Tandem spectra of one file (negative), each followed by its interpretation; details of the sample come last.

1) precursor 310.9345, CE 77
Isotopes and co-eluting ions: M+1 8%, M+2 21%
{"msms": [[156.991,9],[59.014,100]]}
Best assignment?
Likely salt cluster ion: C4H10O9PK2-. Retention 5.9 min.

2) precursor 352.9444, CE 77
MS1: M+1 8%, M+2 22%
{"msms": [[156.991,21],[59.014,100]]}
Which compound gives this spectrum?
Likely salt cluster ion: C6H12O10PK2-. Retention 5.9 min.

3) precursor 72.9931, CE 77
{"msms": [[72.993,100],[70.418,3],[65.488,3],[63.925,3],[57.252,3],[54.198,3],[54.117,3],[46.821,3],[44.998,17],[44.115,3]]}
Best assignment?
Composition C2HO3-; not identified further. Retention 5.9 min.

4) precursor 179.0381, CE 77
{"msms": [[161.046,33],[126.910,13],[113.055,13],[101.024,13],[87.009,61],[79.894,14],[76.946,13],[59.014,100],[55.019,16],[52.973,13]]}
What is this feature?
Ion formula probably C6H11O4S-. Retention 6.0 min.
Fragment ions: 55.019 C3H3O- | 59.014 C2H3O2- | 87.009 C3H3O3- loss of C3H8OS | 101.024 C4H5O3- loss of C2H6OS

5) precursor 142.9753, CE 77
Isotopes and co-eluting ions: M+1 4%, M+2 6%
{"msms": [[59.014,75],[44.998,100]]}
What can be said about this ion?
Likely salt cluster ion: C3H4O4K-. Retention 5.9 min.

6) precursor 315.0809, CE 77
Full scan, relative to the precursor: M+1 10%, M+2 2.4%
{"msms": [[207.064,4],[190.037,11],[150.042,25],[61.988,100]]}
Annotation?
Ion formula probably C16H15N2O3S-. Another ion of the same compound would help confirm this. Retention 5.8 min.

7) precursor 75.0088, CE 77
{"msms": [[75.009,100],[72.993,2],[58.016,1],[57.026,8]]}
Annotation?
Likely formula C2H4O3 ([M-H]-, ion C2H3O3-). The spectrum may be mixed. Retention 5.8 min.

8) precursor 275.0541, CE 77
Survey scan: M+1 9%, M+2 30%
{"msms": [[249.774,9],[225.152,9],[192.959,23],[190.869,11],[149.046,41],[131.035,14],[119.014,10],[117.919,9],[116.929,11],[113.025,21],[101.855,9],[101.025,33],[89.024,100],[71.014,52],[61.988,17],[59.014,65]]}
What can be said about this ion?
Ion formula probably C8H16ClO8-. Retention 5.9 min.
Fragment ions: 59.014 C2H3O2- | 71.014 C3H3O2- | 89.024 C3H5O3- | 101.025 C4H5O3- | 113.025 C5H5O3- | 131.035 C5H7O4- | 149.046 C5H9O5-

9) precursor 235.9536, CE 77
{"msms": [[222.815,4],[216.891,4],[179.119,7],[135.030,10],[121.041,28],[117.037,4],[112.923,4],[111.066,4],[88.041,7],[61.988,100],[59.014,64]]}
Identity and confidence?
No formula scored well. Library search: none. Retention 5.9 min.

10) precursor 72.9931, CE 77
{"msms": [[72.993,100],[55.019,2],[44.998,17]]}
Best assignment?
Composition C2HO3-; not identified further. Class: Carboxylic acids and derivatives. May be an in-source fragment. The spectrum may be mixed. Retention 5.8 min.
Fragment ions: 44.998 CHO2- loss of CO | 72.993 precursor

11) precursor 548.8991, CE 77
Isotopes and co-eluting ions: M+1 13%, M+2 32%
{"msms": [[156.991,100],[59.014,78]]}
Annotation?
Likely salt cluster ion: C6H8O14F6P2Na3-. Retention 6.0 min.

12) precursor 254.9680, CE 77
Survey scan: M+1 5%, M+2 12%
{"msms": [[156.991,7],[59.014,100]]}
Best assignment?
Likely salt cluster ion: C6H9O6K2-. Retention 5.9 min.

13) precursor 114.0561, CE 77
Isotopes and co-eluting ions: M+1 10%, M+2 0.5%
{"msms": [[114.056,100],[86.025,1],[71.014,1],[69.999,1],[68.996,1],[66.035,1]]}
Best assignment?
Likely formula C5H9NO2 ([M-H]-, ion C5H8NO2-). Retention 5.9 min.
Fragment ions: 66.035 C4H4N- loss of CH4O2 | 71.014 C3H3O2- loss of C2H5N | 86.025 C3H4NO2- loss of C2H4 | 114.056 precursor

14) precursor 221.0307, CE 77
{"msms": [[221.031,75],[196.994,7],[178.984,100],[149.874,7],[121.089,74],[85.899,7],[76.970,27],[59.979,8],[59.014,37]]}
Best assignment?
Likely inorganic or metal-containing ion. A better scan would help confirm this. Retention 6.0 min.

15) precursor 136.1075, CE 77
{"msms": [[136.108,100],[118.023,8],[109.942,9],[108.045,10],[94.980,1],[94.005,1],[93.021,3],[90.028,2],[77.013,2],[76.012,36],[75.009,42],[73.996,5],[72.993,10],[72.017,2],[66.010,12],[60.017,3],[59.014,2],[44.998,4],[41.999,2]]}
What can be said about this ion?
No formula scored well. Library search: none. The spectrum may be mixed. Retention 5.8 min.

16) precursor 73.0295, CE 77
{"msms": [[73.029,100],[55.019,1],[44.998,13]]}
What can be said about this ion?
Composition C3H5O2-; not identified further. The spectrum may be mixed. Retention 5.9 min.
Fragment ions: 44.998 CHO2- loss of C2H4 | 55.019 C3H3O- loss of H2O | 73.029 precursor

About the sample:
Source: Mus musculus
Mass spectrometer: Thermo orbitrap exploris 240
Sample metadata: time: 24 h; treatment: 13C-labelled BCAA (Leu, Ile, Val) tracer; material: differentiated brown adipocytes; genotype: control (empty vector); chromatography: HILIC; ACQUITY UPLC BEH Amide (100 × 2.1mm, 1.7um); Cell
Data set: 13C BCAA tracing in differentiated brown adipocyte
